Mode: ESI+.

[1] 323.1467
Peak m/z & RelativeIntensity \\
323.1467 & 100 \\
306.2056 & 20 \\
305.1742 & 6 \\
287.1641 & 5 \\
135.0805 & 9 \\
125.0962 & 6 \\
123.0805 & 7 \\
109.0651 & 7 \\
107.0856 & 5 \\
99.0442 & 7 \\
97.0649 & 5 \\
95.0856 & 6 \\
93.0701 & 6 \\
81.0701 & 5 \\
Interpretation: Ion formula C15H24NaO6+; adduct and structure open. This ion alone may not settle the call. Estimated probability 0.96. RT 149 s.
Fragment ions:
  81.0701: C6H9+
  93.0701: C7H9+
  95.0856: C7H11+
  97.0649: C6H9O+
  99.0442: C5H7O2+
  107.0856: C8H11+
  109.0651: C7H9O+
  123.0805: C8H11O+
  125.0962: C8H13O+
  135.0805: C9H11O+
  323.1467: precursor

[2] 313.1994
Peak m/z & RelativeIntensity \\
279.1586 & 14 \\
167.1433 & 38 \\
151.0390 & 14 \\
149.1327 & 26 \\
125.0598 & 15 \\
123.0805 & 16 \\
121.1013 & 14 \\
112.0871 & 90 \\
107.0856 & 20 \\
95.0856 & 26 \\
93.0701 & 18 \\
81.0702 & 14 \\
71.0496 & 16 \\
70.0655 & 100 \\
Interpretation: Small ions: 149.1327 C11H17+, 121.1013 C9H13+, 107.0856 C8H11+, 95.0856 C7H11+, 93.0701 C7H9+, 81.0702 C6H9+, 71.0496 C4H7O+, 70.0655 C4H8N+. Often a marker: 70.0655 (proline immonium); isomers are possible. RT 150 s.

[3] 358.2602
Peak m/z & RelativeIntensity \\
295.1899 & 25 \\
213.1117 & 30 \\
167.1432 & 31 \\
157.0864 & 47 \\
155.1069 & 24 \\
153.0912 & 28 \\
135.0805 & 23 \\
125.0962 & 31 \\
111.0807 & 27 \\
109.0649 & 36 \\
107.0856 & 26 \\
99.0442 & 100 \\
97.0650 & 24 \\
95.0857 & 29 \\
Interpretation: Best ion formula, uncertain: C19H36NO5+. Estimated probability 0.71. RT 151 s.
Fragment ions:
  95.0857: C7H11+
  97.0650: C6H9O+
  99.0442: C5H7O2+
  107.0856: C8H11+
  109.0649: C7H9O+
  111.0807: C7H11O+
  125.0962: C8H13O+
  135.0805: C9H11O+
  153.0912: C9H13O2+
  155.1069: C9H15O2+
  157.0864: C8H13O3+
  167.1432: C11H19O+
  213.1117: C11H17O4+
  295.1899: C17H27O4+ (C2H9NO lost)

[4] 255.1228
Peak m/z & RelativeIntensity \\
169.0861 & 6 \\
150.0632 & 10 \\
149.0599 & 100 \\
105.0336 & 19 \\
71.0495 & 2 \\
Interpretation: [M+H]+ of C13H18O5, probably 2-[2-(2-hydroxyethoxy)ethoxy]ethyl benzoate, O=C(OCCOCCOCCO)c1ccccc1. Class: Benzene and substituted derivatives. Estimated probability 0.79. RT 152 s.
Fragment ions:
  105.0336: C7H5O+ benzoyl
  149.0599: C9H9O2+ (*CCOC(=O)c1ccccc1)
  169.0861: C9H13O3+ (C4H6O2 lost)
Possible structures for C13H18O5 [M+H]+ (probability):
  2-[2-(2-hydroxyethoxy)ethoxy]ethyl benzoate, O=C(OCCOCCOCCO)c1ccccc1: 79%
  none of these: 21%

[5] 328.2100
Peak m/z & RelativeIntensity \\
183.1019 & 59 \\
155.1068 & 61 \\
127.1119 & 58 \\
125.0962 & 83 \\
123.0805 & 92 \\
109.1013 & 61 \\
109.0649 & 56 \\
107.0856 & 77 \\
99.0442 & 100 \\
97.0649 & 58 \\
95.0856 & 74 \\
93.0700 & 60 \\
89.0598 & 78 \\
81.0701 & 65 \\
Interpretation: Best ion formula, uncertain: C17H30NO5+. A better scan would help confirm this. Estimated probability 0.77. RT 154 s.
Fragment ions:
  81.0701: C6H9+
  93.0700: C7H9+
  95.0856: C7H11+
  97.0649: C6H9O+
  99.0442: C5H7O2+
  107.0856: C8H11+
  109.0649: C7H9O+
  109.1013: C8H13+
  123.0805: C8H11O+
  125.0962: C8H13O+
  127.1119: C8H15O+
  155.1068: C9H15O2+
  183.1019: C10H15O3+

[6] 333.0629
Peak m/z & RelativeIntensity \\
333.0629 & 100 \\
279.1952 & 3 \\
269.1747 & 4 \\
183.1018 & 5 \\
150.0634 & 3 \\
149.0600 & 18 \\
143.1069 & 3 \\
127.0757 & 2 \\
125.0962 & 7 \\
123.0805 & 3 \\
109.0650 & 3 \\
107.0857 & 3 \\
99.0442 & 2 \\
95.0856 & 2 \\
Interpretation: [M+Na]+ of C12H14N4O4S; a weak lead is Sulfadimethoxine, COc1cc(NS(=O)(=O)c2ccc(N)cc2)nc(OC)n1 or something close to it. This ion alone may not settle the call. Estimated probability 0.66. RT 154 s.
Fragment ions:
  95.0856: C7H11+
  99.0442: C5H7O2+
  107.0857: C8H11+
  109.0650: C7H9O+
  123.0805: C8H11O+
  125.0962: C8H13O+
  127.0757: C7H11O2+
  149.0600: C9H9O2+
  183.1018: C11H14NNa+•
  333.0629: precursor

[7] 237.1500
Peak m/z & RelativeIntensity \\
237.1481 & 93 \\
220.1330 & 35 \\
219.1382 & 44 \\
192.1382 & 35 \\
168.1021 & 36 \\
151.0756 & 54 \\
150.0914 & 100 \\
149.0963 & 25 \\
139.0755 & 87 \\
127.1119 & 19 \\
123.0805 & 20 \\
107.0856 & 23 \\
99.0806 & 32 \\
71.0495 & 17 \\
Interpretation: Ion C14H21O3+, likely [M+H]+ of C14H20O3; structure open. Estimated probability 0.86. RT 155 s.
Fragment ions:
  71.0495: C4H7O+
  99.0806: C6H11O+
  107.0856: C8H11+
  123.0805: C8H11O+
  127.1119: C8H15O+
  139.0755: C8H11O2+ (C6H10O lost)
  149.0963: C10H13O+ (C4H8O2 lost)
  151.0756: C9H11O2+ (C5H10O lost)
  219.1382: C14H19O2+ (H2O lost)
  237.1481: precursor

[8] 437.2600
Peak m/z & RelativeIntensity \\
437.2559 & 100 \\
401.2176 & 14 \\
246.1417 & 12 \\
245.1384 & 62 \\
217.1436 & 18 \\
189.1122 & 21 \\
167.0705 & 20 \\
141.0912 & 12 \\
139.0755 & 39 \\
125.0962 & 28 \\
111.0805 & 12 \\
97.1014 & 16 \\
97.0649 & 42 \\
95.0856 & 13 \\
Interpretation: Candidate ion formulas, none certain: C18H37N4O8+ (96% of fragment height). Small ions: 97.1014 C7H13+, 95.0856 C7H11+. RT 155 s.

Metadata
Sample origin: Homo sapiens
Instrument: Q Exactive
Method: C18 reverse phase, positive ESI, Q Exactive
Material: feces
Time: day 7
Extract: ethanol-water (9:1)
MassIVE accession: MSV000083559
